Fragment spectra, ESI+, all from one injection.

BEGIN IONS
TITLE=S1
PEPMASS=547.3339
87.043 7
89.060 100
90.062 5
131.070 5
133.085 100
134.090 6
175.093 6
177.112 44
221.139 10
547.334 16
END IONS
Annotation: Likely dodecaethylene glycol, OCCOCCOCCOCCOCCOCCOCCOCCOCCOCCOCCOCCO (C24H50O13, [M+H]+). Retention 110 s.
Structure candidates for C24H50O13 [M+H]+, most likely first: dodecaethylene glycol, OCCOCCOCCOCCOCCOCCOCCOCCOCCOCCOCCOCCO, p=0.70 | other, p=0.30
Fragment ions: 177.112 = C8H17O4+ (*CCOCCOCCOCCO) | 133.085 = C6H13O3+ (*CCOCCOCCO) | 131.070 = C6H11O3+ | 89.060 = C4H9O2+ (*CCOCCO) | 87.043 = C4H7O2+

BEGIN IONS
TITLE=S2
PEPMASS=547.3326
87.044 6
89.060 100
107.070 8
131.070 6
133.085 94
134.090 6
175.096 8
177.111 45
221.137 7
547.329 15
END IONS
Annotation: [M+H]+ of C24H50O13; best candidate, uncertain: dodecaethylene glycol, OCCOCCOCCOCCOCCOCCOCCOCCOCCOCCOCCOCCO. Retention 111 s.
Structure candidates for C24H50O13 [M+H]+, most likely first: dodecaethylene glycol, OCCOCCOCCOCCOCCOCCOCCOCCOCCOCCOCCOCCO, p=0.70 | other, p=0.30
Fragment ions: 547.329 = C24H51O13+ precursor | 221.137 = C10H21O5+ | 177.111 = C8H17O4+ | 175.096 = C8H15O4+ | 133.085 = C6H13O3+ | 131.070 = C6H11O3+ | 107.070 = C4H11O3+ | 89.060 = C4H9O2+ | 87.044 = C4H7O2+

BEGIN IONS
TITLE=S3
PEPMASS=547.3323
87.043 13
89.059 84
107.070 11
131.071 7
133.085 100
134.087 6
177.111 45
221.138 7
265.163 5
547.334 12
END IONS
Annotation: [M+H]+ of C24H50O13; best candidate, uncertain: dodecaethylene glycol, OCCOCCOCCOCCOCCOCCOCCOCCOCCOCCOCCOCCO. Class: Organooxygen compounds. Retention 112 s.
Structure candidates for C24H50O13 [M+H]+, most likely first: dodecaethylene glycol, OCCOCCOCCOCCOCCOCCOCCOCCOCCOCCOCCOCCO, p=0.70 | other, p=0.30
Fragment ions: 547.334 = C24H51O13+ precursor | 265.163 = C12H25O6+ | 221.138 = C10H21O5+ | 133.085 = C6H13O3+ | 131.071 = C6H11O3+ | 107.070 = C4H11O3+ | 89.059 = C4H9O2+ | 87.043 = C4H7O2+

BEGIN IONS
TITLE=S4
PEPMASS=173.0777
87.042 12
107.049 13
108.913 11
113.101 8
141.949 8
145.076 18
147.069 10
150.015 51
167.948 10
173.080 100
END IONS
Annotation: No formula scored well. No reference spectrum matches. Retention 119 s.

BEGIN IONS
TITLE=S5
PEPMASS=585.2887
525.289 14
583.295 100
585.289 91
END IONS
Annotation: Best ion formula, uncertain: C24H50KO13+. This ion alone may not settle the call. Retention 121 s.

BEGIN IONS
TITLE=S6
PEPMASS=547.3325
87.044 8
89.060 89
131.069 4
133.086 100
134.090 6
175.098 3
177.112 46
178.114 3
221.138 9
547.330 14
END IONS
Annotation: Likely dodecaethylene glycol, OCCOCCOCCOCCOCCOCCOCCOCCOCCOCCOCCOCCO (C24H50O13, [M+H]+). Class: Organooxygen compounds. Retention 123 s.
Structure candidates for C24H50O13 [M+H]+, most likely first: dodecaethylene glycol, OCCOCCOCCOCCOCCOCCOCCOCCOCCOCCOCCOCCO, p=0.71 | other, p=0.29
Fragment ions: 547.330 = C24H51O13+ precursor | 221.138 = C10H21O5+ (*CCOCCOCCOCCOCCO) | 177.112 = C8H17O4+ (*CCOCCOCCOCCO) | 133.086 = C6H13O3+ (*CCOCCOCCO) | 131.069 = C6H11O3+ | 89.060 = C4H9O2+ (*CCOCCO) | 87.044 = C4H7O2+

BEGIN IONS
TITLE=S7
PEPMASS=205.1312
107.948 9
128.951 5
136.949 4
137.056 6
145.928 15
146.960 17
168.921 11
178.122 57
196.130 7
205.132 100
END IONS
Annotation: Best ion formula, uncertain: C10H18N2NaO+. This scan alone may not settle the call. Retention 123 s.

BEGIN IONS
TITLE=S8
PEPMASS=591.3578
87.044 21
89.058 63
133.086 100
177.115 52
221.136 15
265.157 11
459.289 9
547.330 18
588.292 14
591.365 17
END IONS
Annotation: Likely HO-PEG13-OH, OCCOCCOCCOCCOCCOCCOCCOCCOCCOCCOCCOCCOCCO (C26H54O14, [M+H]+). Class: Organooxygen compounds. Retention 123 s.
Structure candidates for C26H54O14 [M+H]+, most likely first: HO-PEG13-OH, OCCOCCOCCOCCOCCOCCOCCOCCOCCOCCOCCOCCOCCO, p=0.85 | other, p=0.15
Fragment ions: 547.330 = C24H51O13+ (loss of C2H4O) | 265.157 = C19H21O+ | 133.086 = C6H13O3+ (*CCOCCOCCO) | 87.044 = C4H7O2+

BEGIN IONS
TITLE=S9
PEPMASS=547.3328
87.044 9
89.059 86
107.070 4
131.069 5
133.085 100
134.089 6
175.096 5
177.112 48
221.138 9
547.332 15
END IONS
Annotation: Likely dodecaethylene glycol, OCCOCCOCCOCCOCCOCCOCCOCCOCCOCCOCCOCCO (C24H50O13, [M+H]+). Retention 123 s.
Structure candidates for C24H50O13 [M+H]+, most likely first: dodecaethylene glycol, OCCOCCOCCOCCOCCOCCOCCOCCOCCOCCOCCOCCO, p=0.71 | other, p=0.29
Fragment ions: 547.332 = C24H51O13+ precursor | 221.138 = C10H21O5+ (*CCOCCOCCOCCOCCO) | 177.112 = C8H17O4+ (*CCOCCOCCOCCO) | 175.096 = C8H15O4+ | 133.085 = C6H13O3+ (*CCOCCOCCO) | 131.069 = C6H11O3+ | 107.070 = C4H11O3+ (*OCCOCCO) | 89.059 = C4H9O2+ (*CCOCCO) | 87.044 = C4H7O2+

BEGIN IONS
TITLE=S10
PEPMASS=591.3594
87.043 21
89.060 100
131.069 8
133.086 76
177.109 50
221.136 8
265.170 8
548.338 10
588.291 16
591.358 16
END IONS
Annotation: Likely HO-PEG13-OH, OCCOCCOCCOCCOCCOCCOCCOCCOCCOCCOCCOCCOCCO (C26H54O14, [M+H]+). This scan alone may not settle the call. Retention 125 s.
Structure candidates for C26H54O14 [M+H]+, most likely first: HO-PEG13-OH, OCCOCCOCCOCCOCCOCCOCCOCCOCCOCCOCCOCCOCCO, p=0.79 | other, p=0.21
Fragment ions: 591.358 = C26H55O14+ precursor | 133.086 = C6H13O3+ (*CCOCCOCCO) | 89.060 = C4H9O2+ (*CCOCCO) | 87.043 = C4H7O2+

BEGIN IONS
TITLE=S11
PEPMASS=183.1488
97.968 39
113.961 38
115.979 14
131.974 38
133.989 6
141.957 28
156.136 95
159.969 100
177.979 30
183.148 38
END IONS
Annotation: Reads as inorganic or metal-containing ion. This scan alone may not settle the call. Retention 125 s.

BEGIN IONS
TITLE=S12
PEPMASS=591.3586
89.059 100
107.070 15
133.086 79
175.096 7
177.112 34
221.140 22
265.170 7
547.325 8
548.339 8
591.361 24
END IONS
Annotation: Likely HO-PEG13-OH, OCCOCCOCCOCCOCCOCCOCCOCCOCCOCCOCCOCCOCCO (C26H54O14, [M+H]+). Class: Organooxygen compounds. Retention 125 s.
Structure candidates for C26H54O14 [M+H]+, most likely first: HO-PEG13-OH, OCCOCCOCCOCCOCCOCCOCCOCCOCCOCCOCCOCCOCCO, p=0.88 | other, p=0.12
Fragment ions: 591.361 = C26H55O14+ precursor | 177.112 = C8H17O4+ (*CCOCCOCCOCCO) | 175.096 = C8H15O4+ | 133.086 = C6H13O3+ (*CCOCCOCCO) | 107.070 = C4H11O3+ (*OCCOCCO) | 89.059 = C4H9O2+ (*CCOCCO)

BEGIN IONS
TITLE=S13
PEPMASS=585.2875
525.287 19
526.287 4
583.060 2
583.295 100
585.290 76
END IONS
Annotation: Composition C24H50KO13+; not identified further. This ion alone may not settle the call. Retention 126 s.

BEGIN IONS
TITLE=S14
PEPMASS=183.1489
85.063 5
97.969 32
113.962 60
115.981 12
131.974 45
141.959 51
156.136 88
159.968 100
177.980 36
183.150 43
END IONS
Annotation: Reads as inorganic or metal-containing ion. This scan alone may not settle the call. Retention 126 s.

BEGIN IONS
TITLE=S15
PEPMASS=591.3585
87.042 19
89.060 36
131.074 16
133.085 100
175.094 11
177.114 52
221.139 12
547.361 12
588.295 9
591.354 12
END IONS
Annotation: Likely HO-PEG13-OH, OCCOCCOCCOCCOCCOCCOCCOCCOCCOCCOCCOCCOCCO (C26H54O14, [M+H]+). Retention 126 s.
Structure candidates for C26H54O14 [M+H]+, most likely first: HO-PEG13-OH, OCCOCCOCCOCCOCCOCCOCCOCCOCCOCCOCCOCCOCCO, p=0.85 | other, p=0.15
Fragment ions: 591.354 = C26H55O14+ precursor | 133.085 = C6H13O3+ (*CCOCCOCCO) | 89.060 = C4H9O2+ (*CCOCCO)

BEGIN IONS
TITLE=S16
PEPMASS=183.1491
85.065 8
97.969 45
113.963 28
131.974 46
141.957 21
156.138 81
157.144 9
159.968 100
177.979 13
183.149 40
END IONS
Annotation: Ion C10H19N2O+, likely [M+H]+ of C10H18N2O; structure open. Much of the strong signal is not assigned to this ion. Retention 127 s.

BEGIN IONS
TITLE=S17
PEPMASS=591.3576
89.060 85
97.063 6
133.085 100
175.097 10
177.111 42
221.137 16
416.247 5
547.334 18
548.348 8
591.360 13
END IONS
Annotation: Likely HO-PEG13-OH, OCCOCCOCCOCCOCCOCCOCCOCCOCCOCCOCCOCCOCCO (C26H54O14, [M+H]+). Class: Organooxygen compounds. Retention 127 s.
Structure candidates for C26H54O14 [M+H]+, most likely first: HO-PEG13-OH, OCCOCCOCCOCCOCCOCCOCCOCCOCCOCCOCCOCCOCCO, p=0.88 | other, p=0.12
Fragment ions: 591.360 = C26H55O14+ precursor | 177.111 = C8H17O4+ (*CCOCCOCCOCCO) | 133.085 = C6H13O3+ (*CCOCCOCCO) | 89.060 = C4H9O2+ (*CCOCCO)

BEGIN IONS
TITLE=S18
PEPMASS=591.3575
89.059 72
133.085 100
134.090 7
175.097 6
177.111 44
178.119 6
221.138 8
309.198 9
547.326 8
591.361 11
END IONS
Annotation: Likely HO-PEG13-OH, OCCOCCOCCOCCOCCOCCOCCOCCOCCOCCOCCOCCOCCO (C26H54O14, [M+H]+). Retention 128 s.
Structure candidates for C26H54O14 [M+H]+, most likely first: HO-PEG13-OH, OCCOCCOCCOCCOCCOCCOCCOCCOCCOCCOCCOCCOCCO, p=0.89 | other, p=0.11
Fragment ions: 591.361 = C26H55O14+ precursor | 221.138 = C10H21O5+ (*CCOCCOCCOCCOCCO) | 177.111 = C8H17O4+ (*CCOCCOCCOCCO) | 175.097 = C8H15O4+ | 133.085 = C6H13O3+ (*CCOCCOCCO) | 89.059 = C4H9O2+ (*CCOCCO)

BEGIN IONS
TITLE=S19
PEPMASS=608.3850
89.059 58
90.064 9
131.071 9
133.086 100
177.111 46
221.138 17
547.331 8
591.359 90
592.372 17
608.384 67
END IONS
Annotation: Likely HO-PEG13-OH, OCCOCCOCCOCCOCCOCCOCCOCCOCCOCCOCCOCCOCCO (C26H54O14, [M+NH4]+). Retention 130 s.
Structure candidates for C26H54O14 [M+NH4]+, most likely first: HO-PEG13-OH, OCCOCCOCCOCCOCCOCCOCCOCCOCCOCCOCCOCCOCCO, p=0.85 | other, p=0.15
Fragment ions: 608.384 = C26H58NO14+ precursor | 591.359 = C26H55O14+ (loss of NH3) | 547.331 = C24H51O13+ (*OCCOCCOCCOCCOCCOCCOCCOCCOCCOCCOCCOCCO) | 221.138 = C10H21O5+ (*CCOCCOCCOCCOCCO) | 133.086 = C6H13O3+ (*CCOCCOCCO) | 89.059 = C4H9O2+ (*CCOCCO)

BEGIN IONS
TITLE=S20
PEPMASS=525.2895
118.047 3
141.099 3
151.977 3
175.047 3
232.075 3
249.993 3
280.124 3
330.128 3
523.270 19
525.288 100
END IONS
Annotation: Best ion formula, uncertain: C22H46NaO12+. This ion alone may not settle the call. Retention 130 s.

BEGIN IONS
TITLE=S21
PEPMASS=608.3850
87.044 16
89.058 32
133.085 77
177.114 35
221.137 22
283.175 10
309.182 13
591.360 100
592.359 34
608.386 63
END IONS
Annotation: Composition C26H58NO14+; not identified further. Retention 131 s.

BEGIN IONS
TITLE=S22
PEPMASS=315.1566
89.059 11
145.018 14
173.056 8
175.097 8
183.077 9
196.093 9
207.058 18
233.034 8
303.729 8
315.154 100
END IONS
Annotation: Fragments with one fitting formula: 173.056 C6H9N2O4+, 89.059 C4H9O2+. No formula scored well. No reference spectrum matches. Retention 132 s.

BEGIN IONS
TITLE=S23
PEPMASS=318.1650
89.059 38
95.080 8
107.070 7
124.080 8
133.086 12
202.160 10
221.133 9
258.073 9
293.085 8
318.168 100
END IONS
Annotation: Fragments with one fitting formula: 133.086 C6H13O3+, 107.070 C4H11O3+, 89.059 C4H9O2+. No formula scored well. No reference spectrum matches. Retention 132 s.

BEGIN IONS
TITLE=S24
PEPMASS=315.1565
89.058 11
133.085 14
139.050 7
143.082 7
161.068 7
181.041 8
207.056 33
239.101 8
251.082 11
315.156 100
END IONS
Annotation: Fragments with one fitting formula: 139.050 C6H7N2O2+, 133.085 C6H13O3+. No formula scored well. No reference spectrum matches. Retention 134 s.

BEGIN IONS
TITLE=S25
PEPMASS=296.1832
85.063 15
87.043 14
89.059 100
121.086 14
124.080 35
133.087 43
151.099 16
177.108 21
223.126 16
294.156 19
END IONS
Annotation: Fragments with one fitting formula: 121.086 C5H13O3+, 89.059 C4H9O2+. No formula scored well. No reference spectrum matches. Retention 134 s.

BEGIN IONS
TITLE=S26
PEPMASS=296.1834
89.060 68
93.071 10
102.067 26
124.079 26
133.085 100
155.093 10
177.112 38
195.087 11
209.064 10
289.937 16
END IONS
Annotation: Fragments with one fitting formula: 89.060 C4H9O2+. No formula scored well. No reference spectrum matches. Retention 134 s.

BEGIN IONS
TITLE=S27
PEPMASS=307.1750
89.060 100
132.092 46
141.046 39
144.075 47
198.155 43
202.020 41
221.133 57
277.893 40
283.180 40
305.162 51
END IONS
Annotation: No formula scored well. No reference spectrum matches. Retention 134 s.

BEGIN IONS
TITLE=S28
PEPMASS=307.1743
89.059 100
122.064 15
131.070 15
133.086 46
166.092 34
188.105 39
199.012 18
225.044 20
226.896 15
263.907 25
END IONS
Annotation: Fragments with one fitting formula: 133.086 C6H13O3+, 89.059 C4H9O2+. No formula scored well. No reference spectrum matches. Retention 135 s.

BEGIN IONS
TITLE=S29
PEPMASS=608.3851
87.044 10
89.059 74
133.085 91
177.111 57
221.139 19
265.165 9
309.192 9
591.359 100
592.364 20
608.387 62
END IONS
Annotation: Likely HO-PEG13-OH, OCCOCCOCCOCCOCCOCCOCCOCCOCCOCCOCCOCCOCCO (C26H54O14, [M+NH4]+). Class: Organooxygen compounds. Retention 136 s.
Structure candidates for C26H54O14 [M+NH4]+, most likely first: HO-PEG13-OH, OCCOCCOCCOCCOCCOCCOCCOCCOCCOCCOCCOCCOCCO, p=0.86 | other, p=0.14
Fragment ions: 608.387 = C26H58NO14+ precursor | 591.359 = C26H55O14+ (loss of NH3) | 265.165 = C12H25O6+ (*CCOCCOCCOCCOCCOCCO) | 177.111 = C8H17O4+ (*CCOCCOCCOCCO) | 133.085 = C6H13O3+ (*CCOCCOCCO) | 89.059 = C4H9O2+ (*CCOCCO) | 87.044 = C4H7O2+

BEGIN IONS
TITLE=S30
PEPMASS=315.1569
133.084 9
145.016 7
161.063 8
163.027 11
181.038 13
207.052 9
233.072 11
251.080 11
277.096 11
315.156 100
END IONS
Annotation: No formula scored well. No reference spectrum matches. Retention 136 s.

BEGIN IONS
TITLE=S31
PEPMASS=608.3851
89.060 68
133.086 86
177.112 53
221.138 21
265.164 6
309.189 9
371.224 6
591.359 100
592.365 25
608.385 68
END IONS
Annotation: Likely HO-PEG13-OH, OCCOCCOCCOCCOCCOCCOCCOCCOCCOCCOCCOCCOCCO (C26H54O14, [M+NH4]+). Class: Organooxygen compounds. Retention 137 s.
Structure candidates for C26H54O14 [M+NH4]+, most likely first: HO-PEG13-OH, OCCOCCOCCOCCOCCOCCOCCOCCOCCOCCOCCOCCOCCO, p=0.86 | other, p=0.14
Fragment ions: 608.385 = C26H58NO14+ precursor | 591.359 = C26H55O14+ (loss of NH3) | 265.164 = C12H25O6+ (*CCOCCOCCOCCOCCOCCO) | 221.138 = C10H21O5+ (*CCOCCOCCOCCOCCO) | 177.112 = C8H17O4+ (*CCOCCOCCOCCO) | 133.086 = C6H13O3+ (*CCOCCOCCO) | 89.060 = C4H9O2+ (*CCOCCO)

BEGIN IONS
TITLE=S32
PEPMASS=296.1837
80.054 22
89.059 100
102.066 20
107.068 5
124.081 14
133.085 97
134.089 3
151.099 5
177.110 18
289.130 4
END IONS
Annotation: Fragments with one fitting formula: 133.085 C6H13O3+, 102.066 C3H8N3O+, 89.059 C4H9O2+. No formula scored well. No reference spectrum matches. Retention 137 s.

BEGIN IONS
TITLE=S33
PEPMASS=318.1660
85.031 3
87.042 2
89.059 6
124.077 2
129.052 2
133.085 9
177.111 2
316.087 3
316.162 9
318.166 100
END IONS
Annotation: Fragments with one fitting formula: 89.059 C4H9O2+. No formula scored well. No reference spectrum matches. Retention 137 s.

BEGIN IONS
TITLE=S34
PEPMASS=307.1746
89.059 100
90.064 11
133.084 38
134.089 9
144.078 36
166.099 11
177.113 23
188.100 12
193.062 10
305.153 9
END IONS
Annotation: Fragments with one fitting formula: 89.059 C4H9O2+. No formula scored well. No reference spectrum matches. Retention 137 s.

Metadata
Organism: Homo sapiens
Instrument: maXis
Run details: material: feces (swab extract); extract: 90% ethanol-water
Title: AMG Veg 500 09222016
Repository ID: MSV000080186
